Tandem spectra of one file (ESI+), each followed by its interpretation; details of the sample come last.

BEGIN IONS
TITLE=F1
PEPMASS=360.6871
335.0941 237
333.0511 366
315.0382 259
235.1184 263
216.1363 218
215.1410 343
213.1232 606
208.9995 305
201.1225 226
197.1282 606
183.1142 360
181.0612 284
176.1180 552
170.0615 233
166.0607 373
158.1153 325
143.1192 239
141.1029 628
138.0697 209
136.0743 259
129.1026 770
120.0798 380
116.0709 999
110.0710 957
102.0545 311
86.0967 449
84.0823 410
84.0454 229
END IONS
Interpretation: Low-mass fragments fit 116.0709 C5H10NO2+, 102.0545 C4H8NO2+, 86.0967 C5H12N+, 84.0823 C5H10N+, 84.0454 C4H6NO+. Often a marker: 86.0967 (leucine or isoleucine immonium), 84.0823 (lysine or pipecolate immonium), 84.0454 (glutamate or glutamine fragment); isomers are possible. RT 2.0 min.

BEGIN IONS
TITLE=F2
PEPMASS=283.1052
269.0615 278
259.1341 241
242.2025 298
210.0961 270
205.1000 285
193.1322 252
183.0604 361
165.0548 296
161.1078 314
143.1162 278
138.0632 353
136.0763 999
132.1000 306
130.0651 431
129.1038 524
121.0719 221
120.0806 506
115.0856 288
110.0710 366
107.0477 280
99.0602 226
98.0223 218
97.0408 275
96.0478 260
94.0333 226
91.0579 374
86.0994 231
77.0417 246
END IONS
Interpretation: Composition C14H16N2NaO3+; not identified further. Another ion of the same compound would help confirm this. RT 1.9 min.

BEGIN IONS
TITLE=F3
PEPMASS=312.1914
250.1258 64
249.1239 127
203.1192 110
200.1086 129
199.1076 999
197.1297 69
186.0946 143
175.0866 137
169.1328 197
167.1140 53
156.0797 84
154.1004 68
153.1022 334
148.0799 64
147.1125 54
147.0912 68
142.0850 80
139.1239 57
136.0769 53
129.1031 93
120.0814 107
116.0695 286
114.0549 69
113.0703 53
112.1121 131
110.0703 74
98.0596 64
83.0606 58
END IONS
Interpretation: Ion formula probably C15H26N3O4+. This spectrum alone may not be enough to confirm it. RT 1.9 min.
Peaks:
  m/z 83.0606 C4H7N2+
  m/z 98.0596 C5H8NO+
  m/z 110.0703 C5H8N3+
  m/z 112.1121 C7H14N+
  m/z 113.0703 C5H9N2O+
  m/z 114.0549 C5H8NO2+
  m/z 116.0695 C5H10NO2+
  m/z 120.0814 C8H10N+
  m/z 129.1031 C6H13N2O+
  m/z 136.0769 C8H10NO+
  m/z 139.1239 C8H15N2+
  m/z 142.0850 C7H12NO2+
  m/z 147.0912 C9H11N2+
  m/z 147.1125 C6H15N2O2+
  m/z 153.1022 C8H13N2O+
  m/z 156.0797 C11H10N+
  m/z 169.1328 C9H17N2O+
  m/z 197.1297 C10H17N2O2+
  m/z 199.1076 C9H15N2O3+
  m/z 203.1192 C12H15N2O+
  m/z 249.1239 C13H17N2O3+ loss of C2H9NO

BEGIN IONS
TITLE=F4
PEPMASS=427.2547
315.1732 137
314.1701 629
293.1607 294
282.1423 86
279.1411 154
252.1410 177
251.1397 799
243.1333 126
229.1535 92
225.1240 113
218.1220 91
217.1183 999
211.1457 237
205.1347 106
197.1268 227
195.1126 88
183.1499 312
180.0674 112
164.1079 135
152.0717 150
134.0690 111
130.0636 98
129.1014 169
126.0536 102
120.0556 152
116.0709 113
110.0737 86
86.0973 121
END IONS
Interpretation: Likely formula C20H34N4O6 ([M+H]+, ion C20H35N4O6+). This scan alone may not settle the call. RT 2.0 min.
Peaks:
  m/z 86.0973 C5H12N+
  m/z 116.0709 C5H10NO2+
  m/z 120.0556 C6H6N3+
  m/z 129.1014 C6H13N2O+
  m/z 130.0636 C9H8N+
  m/z 152.0717 C8H10NO2+
  m/z 164.1079 C10H14NO+
  m/z 180.0674 C9H10NO3+
  m/z 183.1499 C10H19N2O+
  m/z 195.1126 C10H15N2O2+
  m/z 205.1347 C12H17N2O+
  m/z 211.1457 C11H19N2O2+
  m/z 217.1183 C9H17N2O4+
  m/z 225.1240 C11H17N2O3+
  m/z 229.1535 C11H21N2O3+
  m/z 243.1333 C11H19N2O4+
  m/z 251.1397 C13H19N2O3+
  m/z 282.1423 C13H20N3O4+
  m/z 293.1607 C14H21N4O3+
  m/z 314.1701 C14H24N3O5+

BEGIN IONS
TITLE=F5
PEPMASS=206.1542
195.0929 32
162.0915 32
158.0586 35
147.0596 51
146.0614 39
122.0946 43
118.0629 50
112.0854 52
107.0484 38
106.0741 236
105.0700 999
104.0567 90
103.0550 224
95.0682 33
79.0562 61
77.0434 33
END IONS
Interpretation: Composition C13H20NO+; not identified further. This scan alone may not settle the call. RT 1.9 min.
Peaks:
  m/z 79.0562 C6H7+
  m/z 103.0550 C8H7+
  m/z 105.0700 C8H9+
  m/z 122.0946 C8H12N+ loss of C5H8O

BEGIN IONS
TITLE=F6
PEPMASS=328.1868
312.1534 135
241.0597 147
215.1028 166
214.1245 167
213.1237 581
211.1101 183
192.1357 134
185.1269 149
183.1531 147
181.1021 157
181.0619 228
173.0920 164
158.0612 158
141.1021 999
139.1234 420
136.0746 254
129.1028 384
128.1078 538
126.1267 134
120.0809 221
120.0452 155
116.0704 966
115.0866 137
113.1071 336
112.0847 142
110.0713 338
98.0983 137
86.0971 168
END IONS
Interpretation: Low-mass fragments fit 126.1267 C8H16N+, 116.0704 C5H10NO2+, 115.0866 C5H11N2O+, 113.1071 C6H13N2+, 98.0983 C6H12N+, 86.0971 C5H12N+. Often a marker: 86.0971 (leucine or isoleucine immonium); isomers are possible. Ranked ion formulas (unconfirmed): C15H26N3O5+ 0.31. RT 2.1 min.

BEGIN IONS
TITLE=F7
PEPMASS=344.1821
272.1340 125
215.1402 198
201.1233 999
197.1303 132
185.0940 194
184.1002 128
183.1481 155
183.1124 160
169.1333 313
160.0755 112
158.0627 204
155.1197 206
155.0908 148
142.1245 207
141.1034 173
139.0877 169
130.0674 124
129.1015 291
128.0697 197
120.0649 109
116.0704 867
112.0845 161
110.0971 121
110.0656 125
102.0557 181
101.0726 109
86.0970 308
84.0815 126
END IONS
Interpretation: Ion formula probably C15H26N3O6+. RT 2.0 min.
Peaks:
  m/z 84.0815 C5H10N+
  m/z 86.0970 C5H12N+
  m/z 101.0726 C4H9N2O+
  m/z 102.0557 C4H8NO2+
  m/z 110.0971 C7H12N+
  m/z 116.0704 C5H10NO2+
  m/z 120.0649 C4H10NO3+
  m/z 128.0697 C6H10NO2+
  m/z 129.1015 C6H13N2O+
  m/z 139.0877 C7H11N2O+
  m/z 141.1034 C7H13N2O+
  m/z 142.1245 C8H16NO+
  m/z 155.1197 C8H15N2O+
  m/z 160.0755 C10H10NO+
  m/z 169.1333 C9H17N2O+
  m/z 183.1124 C9H15N2O2+
  m/z 183.1481 C10H19N2O+
  m/z 197.1303 C10H17N2O2+
  m/z 201.1233 C9H17N2O3+
  m/z 215.1402 C10H19N2O3+
Chance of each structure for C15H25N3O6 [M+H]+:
  Asp-Ile-Pro, CCC(C)C(NC(=O)C(N)CC(=O)O)C(=O)N1CCCC1C(=O)O: 19%
  Asp-Leu-Pro, CC(C)CC(NC(=O)C(N)CC(=O)O)C(=O)N1CCCC1C(=O)O: 11%
  Glu-Val-Pro, CC(C)C(NC(=O)C(N)CCC(=O)O)C(=O)N1CCCC1C(=O)O: 4%
  Leu-Asp-Pro, CC(C)CC(N)C(=O)NC(CC(=O)O)C(=O)N1CCCC1C(=O)O: 4%
  other: 62%

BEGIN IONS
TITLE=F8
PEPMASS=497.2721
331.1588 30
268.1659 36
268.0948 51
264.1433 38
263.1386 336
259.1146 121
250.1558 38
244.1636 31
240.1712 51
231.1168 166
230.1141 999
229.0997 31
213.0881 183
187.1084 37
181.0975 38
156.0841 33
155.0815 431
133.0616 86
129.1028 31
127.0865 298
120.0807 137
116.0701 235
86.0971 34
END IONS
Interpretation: Likely formula C22H36N6O7 ([M+H]+, ion C22H37N6O7+). Likely class: Polypeptides. RT 2.2 min.
Peaks:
  m/z 116.0701 C5H10NO2+
  m/z 120.0807 C8H10N+
  m/z 127.0865 C6H11N2O+
  m/z 133.0616 C4H9N2O3+
  m/z 155.0815 C7H11N2O2+
  m/z 230.1141 C9H16N3O4+
  m/z 240.1712 C12H22N3O2+
  m/z 263.1386 C14H19N2O3+
Chance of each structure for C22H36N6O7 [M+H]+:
  CCC(C)C(NC(=O)C1CCCN1C(=O)CN)C(=O)N1CCCC1C(=O)NC(CC(N)=O)C(=O)O: 10%
  CCC(C)C(NC(=O)CNC(=O)C1CCCN1)C(=O)N1CCCC1C(=O)NC(CC(N)=O)C(=O)O (in silico): 3%
  other: 87%

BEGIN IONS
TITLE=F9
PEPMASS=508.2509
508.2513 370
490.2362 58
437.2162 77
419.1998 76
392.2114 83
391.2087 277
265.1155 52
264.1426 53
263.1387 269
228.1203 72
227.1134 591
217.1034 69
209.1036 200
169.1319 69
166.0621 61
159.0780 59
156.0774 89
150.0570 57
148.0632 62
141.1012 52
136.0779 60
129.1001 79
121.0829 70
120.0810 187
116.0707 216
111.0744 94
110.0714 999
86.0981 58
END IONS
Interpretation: Likely formula C22H33N7O7 ([M+H]+, ion C22H34N7O7+). Likely class: Polypeptides. RT 2.1 min.
Peaks:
  m/z 86.0981 C5H12N+
  m/z 110.0714 C5H8N3+
  m/z 116.0707 C5H10NO2+
  m/z 120.0810 C8H10N+
  m/z 141.1012 C7H13N2O+
  m/z 156.0774 C6H10N3O2+
  m/z 159.0780 C6H11N2O3+
  m/z 166.0621 C7H8N3O2+
  m/z 263.1387 C14H19N2O3+
  m/z 391.2087 C18H27N6O4+
  m/z 419.1998 C19H27N6O5+ loss of C3H7NO2
  m/z 437.2162 C19H29N6O6+ loss of C3H5NO
  m/z 490.2362 C22H32N7O6+ loss of H2O
  m/z 508.2513 precursor

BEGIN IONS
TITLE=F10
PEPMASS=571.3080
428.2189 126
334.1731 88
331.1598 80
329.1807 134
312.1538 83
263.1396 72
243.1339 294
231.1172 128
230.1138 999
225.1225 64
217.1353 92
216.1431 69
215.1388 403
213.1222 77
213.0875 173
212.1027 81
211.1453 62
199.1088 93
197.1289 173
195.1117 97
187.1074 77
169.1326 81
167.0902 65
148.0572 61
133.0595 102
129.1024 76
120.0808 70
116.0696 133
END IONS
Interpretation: Ion formula probably C25H43N6O9+. RT 2.0 min.
Peaks:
  m/z 116.0696 C5H10NO2+
  m/z 120.0808 C8H10N+
  m/z 129.1024 C6H13N2O+
  m/z 169.1326 C9H17N2O+
  m/z 187.1074 C8H15N2O3+
  m/z 197.1289 C10H17N2O2+
  m/z 199.1088 C9H15N2O3+
  m/z 211.1453 C11H19N2O2+
  m/z 212.1027 C9H14N3O3+
  m/z 213.1222 C10H17N2O3+
  m/z 215.1388 C10H19N2O3+
  m/z 217.1353 C13H17N2O+
  m/z 225.1225 C11H17N2O3+
  m/z 230.1138 C9H16N3O4+
  m/z 263.1396 C14H19N2O3+
Chance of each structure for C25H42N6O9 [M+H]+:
  CCC(C)C(NC(=O)C(N)CCC(=O)O)C(=O)NC(C(=O)N1CCCC1C(=O)NC(CC(N)=O)C(=O)O)C(C)C: 29%
  other: 71%

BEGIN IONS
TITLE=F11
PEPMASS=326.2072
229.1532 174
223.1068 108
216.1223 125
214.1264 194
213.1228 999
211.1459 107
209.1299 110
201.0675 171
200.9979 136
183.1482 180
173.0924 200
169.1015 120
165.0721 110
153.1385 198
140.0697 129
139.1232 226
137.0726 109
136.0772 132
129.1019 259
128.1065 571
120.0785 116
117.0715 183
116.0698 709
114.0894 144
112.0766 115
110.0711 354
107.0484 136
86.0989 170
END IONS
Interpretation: Likely formula C16H27N3O4 ([M+H]+, ion C16H28N3O4+). This scan alone may not settle the call. RT 2.0 min.
Peaks:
  m/z 107.0484 C7H7O+
  m/z 110.0711 C5H8N3+
  m/z 116.0698 C5H10NO2+
  m/z 128.1065 C7H14NO+
  m/z 129.1019 C6H13N2O+
  m/z 136.0772 C8H10NO+
  m/z 137.0726 C7H9N2O+
  m/z 139.1232 C8H15N2+
  m/z 140.0697 C7H10NO2+
  m/z 153.1385 C9H17N2+
  m/z 169.1015 C13H13+
  m/z 173.0924 C7H13N2O3+
  m/z 183.1482 C10H19N2O+
  m/z 209.1299 C11H17N2O2+
  m/z 211.1459 C11H19N2O2+
  m/z 213.1228 C10H17N2O3+
  m/z 216.1223 C10H18NO4+
  m/z 223.1068 C11H15N2O3+
  m/z 229.1532 C11H21N2O3+ loss of C5H7NO
Chance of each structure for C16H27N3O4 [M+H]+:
  Ile-Pro-Pro, CCC(C)C(N)C(=O)N1CCCC1C(=O)N1CCCC1C(=O)O: 27%
  Leu-Pro-Pro, CC(C)CC(N)C(=O)N1CCCC1C(=O)N1CCCC1C(=O)O: 25%
  other: 48%

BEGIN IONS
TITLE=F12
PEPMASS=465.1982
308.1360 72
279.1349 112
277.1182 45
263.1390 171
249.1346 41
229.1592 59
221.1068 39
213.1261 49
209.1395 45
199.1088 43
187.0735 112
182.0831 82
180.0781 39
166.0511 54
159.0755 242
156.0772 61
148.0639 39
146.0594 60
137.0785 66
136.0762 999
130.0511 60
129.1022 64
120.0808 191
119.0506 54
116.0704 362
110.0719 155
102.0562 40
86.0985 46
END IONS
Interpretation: Likely formula C21H28N4O8 ([M+H]+, ion C21H29N4O8+). This scan alone may not settle the call. RT 2.1 min.
Peaks:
  m/z 102.0562 C4H8NO2+
  m/z 110.0719 C5H8N3+
  m/z 116.0704 C5H10NO2+
  m/z 119.0506 C8H7O+
  m/z 120.0808 C8H10N+
  m/z 129.1022 C6H13N2O+
  m/z 130.0511 C5H8NO3+
  m/z 136.0762 C8H10NO+
  m/z 146.0594 C9H8NO+
  m/z 156.0772 C6H10N3O2+
  m/z 159.0755 C6H11N2O3+
  m/z 166.0511 C8H8NO3+
  m/z 182.0831 C9H12NO3+
  m/z 199.1088 C9H15N2O3+
  m/z 229.1592 C16H21O+
  m/z 263.1390 C14H19N2O3+
  m/z 277.1182 C14H17N2O4+

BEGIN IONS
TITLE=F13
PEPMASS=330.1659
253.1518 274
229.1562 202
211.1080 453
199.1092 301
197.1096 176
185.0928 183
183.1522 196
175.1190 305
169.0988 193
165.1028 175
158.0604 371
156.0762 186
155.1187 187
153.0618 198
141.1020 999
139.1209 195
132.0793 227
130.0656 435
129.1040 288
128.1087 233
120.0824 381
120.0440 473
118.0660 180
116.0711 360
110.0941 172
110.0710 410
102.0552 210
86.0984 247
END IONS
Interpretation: Low-mass fragments fit 129.1040 C6H13N2O+, 128.1087 C7H14NO+, 116.0711 C5H10NO2+, 102.0552 C4H8NO2+, 86.0984 C5H12N+. Often a marker: 86.0984 (leucine or isoleucine immonium); isomers are possible. RT 2.2 min.

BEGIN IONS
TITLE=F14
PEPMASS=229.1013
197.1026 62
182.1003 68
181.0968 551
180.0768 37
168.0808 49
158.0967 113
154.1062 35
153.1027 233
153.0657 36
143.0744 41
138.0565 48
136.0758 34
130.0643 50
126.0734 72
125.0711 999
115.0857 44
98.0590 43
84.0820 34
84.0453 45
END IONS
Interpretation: [M+H]+ of C10H16N2O2S; a weak lead is cyclo(methionylpropyl), CSCCC1NC(=O)C2CCCN2C1=O or something close to it. RT 2.2 min.
Peaks:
  m/z 84.0453 C4H6NO+
  m/z 98.0590 C5H8NO+
  m/z 115.0857 C5H11N2O+
  m/z 125.0711 C6H9N2O+
  m/z 130.0643 C9H8N+ loss of CH9NO2S
  m/z 138.0565 C7H8NO2+ loss of C3H9NS
  m/z 153.1027 C8H13N2O+ loss of C2H4OS
  m/z 181.0968 C9H13N2O2+ loss of CH4S
Chance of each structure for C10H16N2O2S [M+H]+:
  cyclo(methionylpropyl), CSCCC1NC(=O)C2CCCN2C1=O: 52%
  other: 48%

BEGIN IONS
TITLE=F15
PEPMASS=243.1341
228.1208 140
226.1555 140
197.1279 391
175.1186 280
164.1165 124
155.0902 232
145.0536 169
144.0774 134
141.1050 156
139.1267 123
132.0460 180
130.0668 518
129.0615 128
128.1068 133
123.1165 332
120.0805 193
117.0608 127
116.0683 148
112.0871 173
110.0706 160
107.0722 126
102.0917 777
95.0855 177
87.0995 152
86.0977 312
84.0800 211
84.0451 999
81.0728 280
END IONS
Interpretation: Ion formula probably C11H19N2O4+. Likely class: Carboxylic acids and derivatives. RT 1.9 min.
Peaks:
  m/z 84.0451 C4H6NO+
  m/z 84.0800 C5H10N+
  m/z 86.0977 C5H12N+
  m/z 95.0855 C7H11+
  m/z 102.0917 C5H12NO+
  m/z 120.0805 C8H10N+
  m/z 123.1165 C9H15+
  m/z 128.1068 C7H14NO+
  m/z 130.0668 C9H8N+
  m/z 132.0460 C8H6NO+
  m/z 197.1279 C10H17N2O2+ loss of CH2O2

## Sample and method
Source given for the study: environmental samples
Instrument: maXis
Study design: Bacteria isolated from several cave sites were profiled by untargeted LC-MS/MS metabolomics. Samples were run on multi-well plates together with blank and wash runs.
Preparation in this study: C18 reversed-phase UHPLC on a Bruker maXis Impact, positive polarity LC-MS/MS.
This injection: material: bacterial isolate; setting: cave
Project: Cave Bacteria Metabolic Profiling
Tags: Cave Bacteria
MassIVE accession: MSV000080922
